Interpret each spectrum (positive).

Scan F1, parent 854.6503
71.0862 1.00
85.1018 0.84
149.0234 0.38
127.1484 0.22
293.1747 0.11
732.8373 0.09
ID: Best ion formula, uncertain: C52H88NO8+. Another ion of the same compound would help confirm this. It comes off at 64.7 min.
Peak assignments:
  293.1747 = C17H25O4+
  149.0234 = C8H5O3+
  127.1484 = C9H19+
  85.1018 = C6H13+
  71.0862 = C5H11+

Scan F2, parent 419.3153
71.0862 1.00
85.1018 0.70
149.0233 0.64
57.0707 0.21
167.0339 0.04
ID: Ion C26H43O4+, likely [M+H]+ of C26H42O4; structure open. Class: Benzene and substituted derivatives. It comes off at 64.8 min.
Structure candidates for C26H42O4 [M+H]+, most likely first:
  Diisononyl phthalate, CC(C)CCCCCCOC(=O)c1ccccc1C(=O)OCCCCCCC(C)C: 0.30
  Bis(3,5,5-trimethylhexyl) phthalate, CC(CCOC(=O)c1ccccc1C(=O)OCCC(C)CC(C)(C)C)CC(C)(C)C: 0.05
  bis(2,4-dimethylheptyl) benzene-1,2-dicarboxylate, CCCC(C)CC(C)COC(=O)c1ccccc1C(=O)OCC(C)CC(C)CCC: 0.03
  other: 0.62
Peak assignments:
  167.0339 = C8H7O4+
  149.0233 = C8H5O3+
  85.1018 = C6H13+
  71.0862 = C5H11+
  57.0707 = C4H9+

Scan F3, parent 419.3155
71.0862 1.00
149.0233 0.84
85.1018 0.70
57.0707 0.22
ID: Ion C26H43O4+, likely [M+H]+ of C26H42O4; structure open. Class: Benzene and substituted derivatives. It comes off at 65.4 min.
Structure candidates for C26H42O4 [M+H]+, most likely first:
  Diisononyl phthalate, CC(C)CCCCCCOC(=O)c1ccccc1C(=O)OCCCCCCC(C)C: 0.30
  Bis(3,5,5-trimethylhexyl) phthalate, CC(CCOC(=O)c1ccccc1C(=O)OCCC(C)CC(C)(C)C)CC(C)(C)C: 0.05
  bis(2,4-dimethylheptyl) benzene-1,2-dicarboxylate, CCCC(C)CC(C)COC(=O)c1ccccc1C(=O)OCC(C)CC(C)CCC: 0.03
  other: 0.62
Peak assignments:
  149.0233 = C8H5O3+
  85.1018 = C6H13+
  71.0862 = C5H11+
  57.0707 = C4H9+

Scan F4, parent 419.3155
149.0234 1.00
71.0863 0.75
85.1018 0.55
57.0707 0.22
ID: Ion C26H43O4+, likely [M+H]+ of C26H42O4; structure open. It comes off at 66.5 min.
Structure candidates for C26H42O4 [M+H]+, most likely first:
  Diisononyl phthalate, CC(C)CCCCCCOC(=O)c1ccccc1C(=O)OCCCCCCC(C)C: 0.30
  Bis(3,5,5-trimethylhexyl) phthalate, CC(CCOC(=O)c1ccccc1C(=O)OCCC(C)CC(C)(C)C)CC(C)(C)C: 0.05
  bis(2,4-dimethylheptyl) benzene-1,2-dicarboxylate, CCCC(C)CC(C)COC(=O)c1ccccc1C(=O)OCC(C)CC(C)CCC: 0.03
  other: 0.62
Peak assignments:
  149.0234 = C8H5O3+
  85.1018 = C6H13+
  71.0863 = C5H11+
  57.0707 = C4H9+

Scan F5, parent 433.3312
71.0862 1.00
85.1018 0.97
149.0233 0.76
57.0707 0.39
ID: Ion C27H45O4+, likely [M+H]+ of C27H44O4; structure open. It comes off at 66.5 min.
Structure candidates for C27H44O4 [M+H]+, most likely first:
  CC(C)CCCCCCCOC(=O)c1ccccc1C(=O)OCCCCCCC(C)C: 0.14
  2-O-decyl 1-O-nonyl benzene-1,2-dicarboxylate, CCCCCCCCCCOC(=O)c1ccccc1C(=O)OCCCCCCCCC: 0.09
  other: 0.77
Peak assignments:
  149.0233 = C8H5O3+
  85.1018 = C6H13+
  71.0862 = C5H11+
  57.0707 = C4H9+

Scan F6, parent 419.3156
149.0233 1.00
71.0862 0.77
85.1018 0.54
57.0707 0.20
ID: Ion C26H43O4+, likely [M+H]+ of C26H42O4; structure open. Class: Benzene and substituted derivatives. It comes off at 67.0 min.
Structure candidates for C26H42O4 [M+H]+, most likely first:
  Diisononyl phthalate, CC(C)CCCCCCOC(=O)c1ccccc1C(=O)OCCCCCCC(C)C: 0.30
  Bis(3,5,5-trimethylhexyl) phthalate, CC(CCOC(=O)c1ccccc1C(=O)OCCC(C)CC(C)(C)C)CC(C)(C)C: 0.05
  bis(2,4-dimethylheptyl) benzene-1,2-dicarboxylate, CCCC(C)CC(C)COC(=O)c1ccccc1C(=O)OCC(C)CC(C)CCC: 0.03
  other: 0.62
Peak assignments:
  149.0233 = C8H5O3+
  85.1018 = C6H13+
  71.0862 = C5H11+
  57.0707 = C4H9+

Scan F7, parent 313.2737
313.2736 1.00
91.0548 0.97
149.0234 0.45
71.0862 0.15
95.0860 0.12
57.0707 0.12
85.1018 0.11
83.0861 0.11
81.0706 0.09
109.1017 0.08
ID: Tentatively the lipid MG 16:0 (C19H38O4, [M+H-H2O]+). It comes off at 67.1 min.
Peak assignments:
  313.2736 = C19H37O3+ precursor
  109.1017 = C8H13+
  95.0860 = C7H11+
  91.0548 = C7H7+
  85.1018 = C6H13+
  83.0861 = C6H11+
  81.0706 = C6H9+
  71.0862 = C5H11+
  57.0707 = C4H9+

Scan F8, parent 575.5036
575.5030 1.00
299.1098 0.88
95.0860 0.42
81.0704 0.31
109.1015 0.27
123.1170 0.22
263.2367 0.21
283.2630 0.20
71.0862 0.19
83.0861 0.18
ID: Composition C37H67O4+; not identified further. Class: Glycerolipids. It comes off at 67.2 min.
Peak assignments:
  575.5030 = C37H67O4+ precursor
  283.2630 = C18H35O2+
  263.2367 = C18H31O+
  123.1170 = C9H15+
  109.1015 = C8H13+
  95.0860 = C7H11+
  83.0861 = C6H11+
  81.0704 = C6H9+
  71.0862 = C5H11+

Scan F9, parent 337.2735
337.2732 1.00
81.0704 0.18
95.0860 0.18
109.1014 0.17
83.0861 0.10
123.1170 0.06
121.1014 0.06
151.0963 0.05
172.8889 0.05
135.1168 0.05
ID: Tentatively Pregnanetriol, CC(O)C1(O)CCC2C3CCC4CC(O)CCC4(C)C3CCC21C or a related isomer (C21H36O3, [M+H]+). It comes off at 67.4 min.
Structure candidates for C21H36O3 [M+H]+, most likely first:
  Pregnanetriol, CC(O)C1(O)CCC2C3CCC4CC(O)CCC4(C)C3CCC21C: 0.43
  CC1C=CCCCC(C)CC(C)C(=O)C(C)(C)C(O)CC(=O)CC1: 0.05
  CC12CCCCC1CCC1C2CCC2(C)C(CC(O)(O)O)CCC12: 0.05
  other: 0.47
Peak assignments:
  337.2732 = C21H37O3+ precursor
  135.1168 = C10H15+
  123.1170 = C9H15+
  121.1014 = C9H13+
  109.1014 = C8H13+
  95.0860 = C7H11+
  83.0861 = C6H11+
  81.0704 = C6H9+

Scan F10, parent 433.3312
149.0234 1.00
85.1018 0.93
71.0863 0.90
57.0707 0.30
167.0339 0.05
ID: Ion C27H45O4+, likely [M+H]+ of C27H44O4; structure open. Class: Benzene and substituted derivatives. It comes off at 67.6 min.
Structure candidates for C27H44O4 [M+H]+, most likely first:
  CC(C)CCCCCCCOC(=O)c1ccccc1C(=O)OCCCCCCC(C)C: 0.14
  2-O-decyl 1-O-nonyl benzene-1,2-dicarboxylate, CCCCCCCCCCOC(=O)c1ccccc1C(=O)OCCCCCCCCC: 0.09
  other: 0.77
Peak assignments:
  167.0339 = C8H7O4+
  149.0234 = C8H5O3+
  85.1018 = C6H13+
  71.0863 = C5H11+
  57.0707 = C4H9+

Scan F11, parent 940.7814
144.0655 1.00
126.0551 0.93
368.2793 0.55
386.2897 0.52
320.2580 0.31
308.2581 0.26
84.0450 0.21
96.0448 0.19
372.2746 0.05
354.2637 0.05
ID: Fragments with one fitting formula: 144.0655 C6H10NO3+, 126.0551 C6H8NO2+, 96.0448 C5H6NO+, 84.0450 C4H6NO+. It comes off at 67.6 min.

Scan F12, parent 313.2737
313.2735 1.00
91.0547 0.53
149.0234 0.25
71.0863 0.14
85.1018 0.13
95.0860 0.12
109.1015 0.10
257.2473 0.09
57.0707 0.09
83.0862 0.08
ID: Tentatively the lipid MG 16:0 (C19H38O4, [M+H-H2O]+). It comes off at 67.6 min.
Peak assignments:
  313.2735 = C19H37O3+ precursor
  257.2473 = C16H33O2+
  109.1015 = C8H13+
  95.0860 = C7H11+
  91.0547 = C7H7+
  85.1018 = C6H13+
  83.0862 = C6H11+
  71.0863 = C5H11+
  57.0707 = C4H9+

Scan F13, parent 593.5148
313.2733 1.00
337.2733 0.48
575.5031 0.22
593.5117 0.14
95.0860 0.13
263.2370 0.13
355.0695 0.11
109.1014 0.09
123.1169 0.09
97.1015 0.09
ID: Composition C37H69O5+; not identified further. It comes off at 67.7 min.

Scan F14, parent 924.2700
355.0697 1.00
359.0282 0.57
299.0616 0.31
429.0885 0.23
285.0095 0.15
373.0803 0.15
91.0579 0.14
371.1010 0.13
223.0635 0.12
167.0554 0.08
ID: Reads as siloxane background ion. It comes off at 68.0 min.

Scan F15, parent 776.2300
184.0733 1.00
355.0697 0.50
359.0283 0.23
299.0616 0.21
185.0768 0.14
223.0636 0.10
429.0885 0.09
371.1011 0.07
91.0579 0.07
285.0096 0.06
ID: Reads as siloxane background ion. It comes off at 68.0 min.

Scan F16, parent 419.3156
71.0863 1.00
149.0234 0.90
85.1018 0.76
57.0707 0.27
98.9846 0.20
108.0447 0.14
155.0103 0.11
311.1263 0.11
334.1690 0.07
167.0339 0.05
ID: Ion C26H43O4+, likely [M+H]+ of C26H42O4; structure open. Class: Benzene and substituted derivatives. It comes off at 68.0 min.
Structure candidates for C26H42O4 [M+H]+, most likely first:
  Diisononyl phthalate, CC(C)CCCCCCOC(=O)c1ccccc1C(=O)OCCCCCCC(C)C: 0.30
  Bis(3,5,5-trimethylhexyl) phthalate, CC(CCOC(=O)c1ccccc1C(=O)OCCC(C)CC(C)(C)C)CC(C)(C)C: 0.05
  bis(2,4-dimethylheptyl) benzene-1,2-dicarboxylate, CCCC(C)CC(C)COC(=O)c1ccccc1C(=O)OCC(C)CC(C)CCC: 0.03
  other: 0.62
Peak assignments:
  167.0339 = C8H7O4+
  149.0234 = C8H5O3+
  85.1018 = C6H13+
  71.0863 = C5H11+
  57.0707 = C4H9+

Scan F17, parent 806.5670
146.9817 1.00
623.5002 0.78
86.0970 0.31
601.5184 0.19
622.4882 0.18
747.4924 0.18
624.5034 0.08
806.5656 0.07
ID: Best ion formula, uncertain: C44H82NNaO8P+. Class: Glycerophospholipids. It comes off at 68.0 min.
Peak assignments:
  806.5656 = C44H82NNaO8P+ precursor
  601.5184 = C37H70NaO4+
  146.9817 = C2H5NaO4P+
  86.0970 = C5H12N+

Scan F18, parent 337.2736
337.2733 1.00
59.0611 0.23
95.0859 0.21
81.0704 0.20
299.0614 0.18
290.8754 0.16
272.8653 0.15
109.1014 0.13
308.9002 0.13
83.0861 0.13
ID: Composition C21H37O3+; not identified further. It comes off at 68.1 min.
Peak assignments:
  337.2733 = C21H37O3+ precursor
  109.1014 = C8H13+
  95.0859 = C7H11+
  83.0861 = C6H11+
  81.0704 = C6H9+

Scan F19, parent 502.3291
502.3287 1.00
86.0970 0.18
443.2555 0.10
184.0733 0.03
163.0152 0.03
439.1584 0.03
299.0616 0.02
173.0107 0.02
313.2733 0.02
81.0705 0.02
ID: Best ion formula, uncertain: C26H49NO6P+. Class: Glycerophospholipids. It comes off at 68.1 min.
Peak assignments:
  502.3287 = C26H49NO6P+ precursor
  443.2555 = C23H40O6P+
  184.0733 = C5H15NO4P+
  163.0152 = C5H8O4P+
  86.0970 = C5H12N+
  81.0705 = C6H9+

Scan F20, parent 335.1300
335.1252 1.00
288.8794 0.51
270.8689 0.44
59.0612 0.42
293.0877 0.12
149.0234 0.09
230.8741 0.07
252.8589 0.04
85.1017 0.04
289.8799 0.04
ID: Fragments with one fitting formula: 85.1017 C6H13+. It comes off at 68.2 min.

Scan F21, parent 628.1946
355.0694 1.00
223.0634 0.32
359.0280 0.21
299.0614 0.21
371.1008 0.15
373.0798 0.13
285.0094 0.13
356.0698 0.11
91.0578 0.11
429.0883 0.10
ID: Reads as siloxane background ion. It comes off at 68.2 min.

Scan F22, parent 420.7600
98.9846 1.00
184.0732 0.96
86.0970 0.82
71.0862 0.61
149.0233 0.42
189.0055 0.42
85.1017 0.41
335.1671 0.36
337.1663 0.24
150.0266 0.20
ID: Fragments with one fitting formula: 86.0970 C5H12N+, 85.1017 C6H13+, 71.0862 C5H11+. It comes off at 68.2 min.

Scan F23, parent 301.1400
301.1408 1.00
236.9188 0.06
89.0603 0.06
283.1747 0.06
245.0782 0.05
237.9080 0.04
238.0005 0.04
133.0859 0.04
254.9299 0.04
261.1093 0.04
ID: Mass differences fit C4H8 to 245.0782. Fragments with one fitting formula: 133.0859 C6H13O3+, 89.0603 C4H9O2+. It comes off at 68.2 min.

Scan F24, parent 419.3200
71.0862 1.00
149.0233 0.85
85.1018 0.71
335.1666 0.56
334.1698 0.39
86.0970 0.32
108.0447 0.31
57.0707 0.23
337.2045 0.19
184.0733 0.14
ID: Fragments with one fitting formula: 108.0447 C6H6NO+, 86.0970 C5H12N+, 85.1018 C6H13+, 71.0862 C5H11+. It comes off at 68.3 min.

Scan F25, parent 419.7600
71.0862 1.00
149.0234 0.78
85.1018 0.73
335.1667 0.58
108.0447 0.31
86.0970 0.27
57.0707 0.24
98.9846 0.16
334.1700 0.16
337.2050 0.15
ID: Fragments with one fitting formula: 108.0447 C6H6NO+, 86.0970 C5H12N+, 85.1018 C6H13+, 71.0862 C5H11+. It comes off at 68.4 min.

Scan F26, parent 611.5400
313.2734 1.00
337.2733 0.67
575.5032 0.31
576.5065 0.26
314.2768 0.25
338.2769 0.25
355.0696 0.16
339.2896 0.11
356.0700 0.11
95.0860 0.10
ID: Fragments with one fitting formula: 95.0860 C7H11+. It comes off at 68.4 min.

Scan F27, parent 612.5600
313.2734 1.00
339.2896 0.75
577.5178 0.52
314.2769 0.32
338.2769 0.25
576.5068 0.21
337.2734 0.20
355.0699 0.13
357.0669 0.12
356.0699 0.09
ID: Unassigned. It comes off at 68.4 min.

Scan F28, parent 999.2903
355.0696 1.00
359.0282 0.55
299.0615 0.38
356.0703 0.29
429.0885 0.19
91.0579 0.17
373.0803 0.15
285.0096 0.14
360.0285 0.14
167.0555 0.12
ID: Reads as siloxane background ion. It comes off at 68.5 min.

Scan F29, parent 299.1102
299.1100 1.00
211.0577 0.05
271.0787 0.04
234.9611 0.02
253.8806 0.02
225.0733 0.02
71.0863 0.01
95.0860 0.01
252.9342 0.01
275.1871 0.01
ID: Best ion formula, uncertain: C12H20NaO7+. It comes off at 68.5 min.
Structure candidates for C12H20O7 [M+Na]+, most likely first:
  Triethyl citrate, CCOC(=O)CC(O)(CC(=O)OCC)C(=O)OCC: 0.34
  other: 0.66
Peak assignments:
  299.1100 = C12H20NaO7+ precursor
  271.0787 = C10H16NaO7+
  225.0733 = C9H14NaO5+
  211.0577 = C8H12NaO5+
  95.0860 = C7H11+
  71.0863 = C5H11+

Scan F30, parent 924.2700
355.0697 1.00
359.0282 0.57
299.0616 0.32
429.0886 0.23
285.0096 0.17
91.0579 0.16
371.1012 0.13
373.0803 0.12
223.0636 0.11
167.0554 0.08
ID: Reads as siloxane background ion. It comes off at 68.5 min.

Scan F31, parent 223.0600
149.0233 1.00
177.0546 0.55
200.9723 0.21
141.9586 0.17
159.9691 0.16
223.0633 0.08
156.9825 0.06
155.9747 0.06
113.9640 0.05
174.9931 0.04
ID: Best ion formula, uncertain: C11H11O5+. This spectrum alone may not be enough to confirm it. It comes off at 68.6 min.
Peak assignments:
  223.0633 = C11H11O5+ precursor
  177.0546 = C10H9O3+
  149.0233 = C8H5O3+

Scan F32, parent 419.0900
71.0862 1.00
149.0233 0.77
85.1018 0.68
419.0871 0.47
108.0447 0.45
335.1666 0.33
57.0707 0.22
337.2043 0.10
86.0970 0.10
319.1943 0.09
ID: Fragments with one fitting formula: 108.0447 C6H6NO+, 86.0970 C5H12N+, 85.1018 C6H13+, 71.0862 C5H11+. Formula candidates: C19H19N2O7S+ (57% of fragment height). It comes off at 68.8 min.

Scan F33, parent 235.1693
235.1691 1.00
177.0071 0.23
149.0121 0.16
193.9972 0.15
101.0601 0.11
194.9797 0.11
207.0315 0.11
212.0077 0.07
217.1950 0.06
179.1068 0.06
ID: Mass differences fit C4H8 to 179.1068. Fragments with one fitting formula: 101.0601 C5H9O2+. It comes off at 68.9 min.

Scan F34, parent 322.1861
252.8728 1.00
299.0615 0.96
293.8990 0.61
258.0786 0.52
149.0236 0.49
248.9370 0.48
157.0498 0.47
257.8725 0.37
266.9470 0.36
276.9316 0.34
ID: Unassigned. It comes off at 68.9 min.

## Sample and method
Sample origin: Aspergillus nidulans
Instrument: Q Exactive
Preparation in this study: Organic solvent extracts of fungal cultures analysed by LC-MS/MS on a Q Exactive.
Genotype: wild type
Strain: FGSC A4
Extract: organic solvent extract
Project: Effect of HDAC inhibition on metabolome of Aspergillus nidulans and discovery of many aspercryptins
